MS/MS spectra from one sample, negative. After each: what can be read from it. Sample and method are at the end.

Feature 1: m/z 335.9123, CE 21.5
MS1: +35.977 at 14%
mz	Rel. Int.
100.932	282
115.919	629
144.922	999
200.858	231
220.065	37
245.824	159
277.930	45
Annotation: Likely inorganic or metal-containing ion. (p = 0.80). Elutes at 2373 s.

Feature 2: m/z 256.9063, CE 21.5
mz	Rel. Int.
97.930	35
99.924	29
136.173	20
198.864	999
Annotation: Likely inorganic or metal-containing ion. This scan alone may not settle the call. (p = 0.78). Elutes at 2375 s.

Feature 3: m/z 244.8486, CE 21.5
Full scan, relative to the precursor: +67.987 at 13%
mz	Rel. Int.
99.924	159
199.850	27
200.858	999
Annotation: Likely inorganic or metal-containing ion. This scan alone may not settle the call. (p = 0.78). Elutes at 2376 s.

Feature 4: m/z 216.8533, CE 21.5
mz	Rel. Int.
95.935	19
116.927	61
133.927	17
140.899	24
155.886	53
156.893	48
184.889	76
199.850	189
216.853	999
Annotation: Likely inorganic or metal-containing ion. (p = 0.80). Elutes at 2376 s.

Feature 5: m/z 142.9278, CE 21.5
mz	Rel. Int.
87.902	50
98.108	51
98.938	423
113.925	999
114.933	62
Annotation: Likely inorganic or metal-containing ion. This scan alone may not settle the call. (p = 0.78). Elutes at 2376 s.

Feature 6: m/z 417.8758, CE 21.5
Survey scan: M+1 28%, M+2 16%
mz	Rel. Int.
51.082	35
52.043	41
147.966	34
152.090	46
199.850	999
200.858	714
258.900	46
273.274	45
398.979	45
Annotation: Likely inorganic or metal-containing ion. (p = 0.80). Elutes at 2377 s.

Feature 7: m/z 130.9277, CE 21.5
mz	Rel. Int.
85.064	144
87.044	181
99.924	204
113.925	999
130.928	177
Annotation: Likely inorganic or metal-containing ion. (p = 0.80). Elutes at 2377 s.

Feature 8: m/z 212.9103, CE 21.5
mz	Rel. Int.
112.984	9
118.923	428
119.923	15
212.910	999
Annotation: Likely inorganic or metal-containing ion. (p = 0.80). Elutes at 2379 s.

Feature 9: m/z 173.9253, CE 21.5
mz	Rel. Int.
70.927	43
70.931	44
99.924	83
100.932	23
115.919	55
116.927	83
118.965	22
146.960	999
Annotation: Likely inorganic or metal-containing ion. (p = 0.80). Elutes at 2381 s.

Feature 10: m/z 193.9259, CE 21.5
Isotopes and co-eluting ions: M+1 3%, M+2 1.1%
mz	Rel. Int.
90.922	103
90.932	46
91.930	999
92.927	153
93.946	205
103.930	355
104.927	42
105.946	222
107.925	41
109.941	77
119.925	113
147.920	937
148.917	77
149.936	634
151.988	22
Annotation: Likely inorganic or metal-containing ion. (p = 0.80). Elutes at 2381 s.

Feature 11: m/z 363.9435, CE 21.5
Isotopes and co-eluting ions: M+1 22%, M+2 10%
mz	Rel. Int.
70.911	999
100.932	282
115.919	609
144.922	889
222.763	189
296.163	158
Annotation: Likely inorganic or metal-containing ion. (p = 0.80). Elutes at 2381 s.

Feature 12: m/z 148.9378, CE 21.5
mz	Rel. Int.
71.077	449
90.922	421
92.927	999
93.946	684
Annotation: Likely inorganic or metal-containing ion. This scan alone may not settle the call. (p = 0.78) The spectrum may be mixed. Elutes at 2382 s.

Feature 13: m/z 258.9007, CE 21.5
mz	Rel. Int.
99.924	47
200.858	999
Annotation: Likely inorganic or metal-containing ion. This scan alone may not settle the call. (p = 0.78). Elutes at 2382 s.

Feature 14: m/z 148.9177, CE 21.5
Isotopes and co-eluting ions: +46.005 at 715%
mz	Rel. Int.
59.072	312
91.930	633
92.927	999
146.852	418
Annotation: Likely inorganic or metal-containing ion. (p = 0.65). Elutes at 2383 s.

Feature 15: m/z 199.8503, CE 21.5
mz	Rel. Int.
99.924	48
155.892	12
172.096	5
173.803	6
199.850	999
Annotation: Likely inorganic or metal-containing ion. (p = 0.65). Elutes at 2384 s.

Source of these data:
Organism: Solanum lycopersicum
Acquired on: Thermo Q Exactive Plus Orbitrap
Study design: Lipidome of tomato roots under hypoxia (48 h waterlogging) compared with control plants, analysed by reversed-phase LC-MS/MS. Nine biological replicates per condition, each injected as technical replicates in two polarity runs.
Method: C30 reversed phase, negative mode
Treatment: hypoxia (48 h waterlogging)
Extract: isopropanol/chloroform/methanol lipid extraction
Strain: Moneymaker
Material: roots
Title: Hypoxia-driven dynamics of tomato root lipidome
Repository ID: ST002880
